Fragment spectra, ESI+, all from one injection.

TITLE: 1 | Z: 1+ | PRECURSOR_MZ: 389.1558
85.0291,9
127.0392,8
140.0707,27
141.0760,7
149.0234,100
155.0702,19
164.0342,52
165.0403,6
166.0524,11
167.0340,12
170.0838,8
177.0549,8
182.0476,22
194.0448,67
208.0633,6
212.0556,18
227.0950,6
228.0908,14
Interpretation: Ranked ion formulas (unconfirmed): C16H25N2O9+ (score 0.52, explains 94%). If C16H25N2O9+: fragments: 212.0556 C9H10NO5+, 194.0448 C9H8NO4+, 177.0549 C10H9O3+, 167.0340 C8H7O4+, 164.0342 C8H6NO3+, 155.0702 C8H11O3+, 149.0234 C8H5O3+, 140.0707 C7H10NO2+, 127.0392 C6H7O3+, 85.0291 C4H5O2+. Observed at 54 s.

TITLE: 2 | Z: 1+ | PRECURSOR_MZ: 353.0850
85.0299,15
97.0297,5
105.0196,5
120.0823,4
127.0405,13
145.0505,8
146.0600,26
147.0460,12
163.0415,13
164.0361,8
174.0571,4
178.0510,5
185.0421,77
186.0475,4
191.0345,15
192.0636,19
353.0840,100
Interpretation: [M+Na]+ of C14H18O9; a weak lead is Vanillic acid 4-beta-d-glucoside, COc1cc(C(=O)O)ccc1OC1OC(CO)C(O)C(O)C1O or something close to it. Estimated probability 0.60. Observed at 60 s.
Assigned peaks: 353.0840 C14H18NaO9+ (precursor); 191.0345 C10H7O4+; 185.0421 C6H10NaO5+; 145.0505 C6H9O4+

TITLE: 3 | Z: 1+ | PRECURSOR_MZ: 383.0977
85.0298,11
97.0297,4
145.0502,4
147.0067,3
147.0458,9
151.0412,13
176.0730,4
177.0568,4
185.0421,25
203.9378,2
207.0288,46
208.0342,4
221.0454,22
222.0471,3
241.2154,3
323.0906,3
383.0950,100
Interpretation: Tentative composition C15H20NaO10+. Estimated probability 0.68. Observed at 63 s.
Assigned peaks: 383.0950 C15H20NaO10+ (precursor); 221.0454 C11H9O5+; 207.0288 C10H7O5+; 185.0421 C6H10NaO5+; 145.0502 C6H9O4+

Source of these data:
Source: Zea mays
Mass spectrometer: Q-Exactive
Study design: Untargeted LC-MS/MS metabolomics of maize plants, with healthy and infected groups and a set of tissue-type samples. The design appears to compare healthy with infected plants.
Health: healthy
Method: Q-Exactive LC-MS/MS
Study: 3D-Maize I
Keywords: Maize, Metabolomics, LC-MS/MS
MassIVE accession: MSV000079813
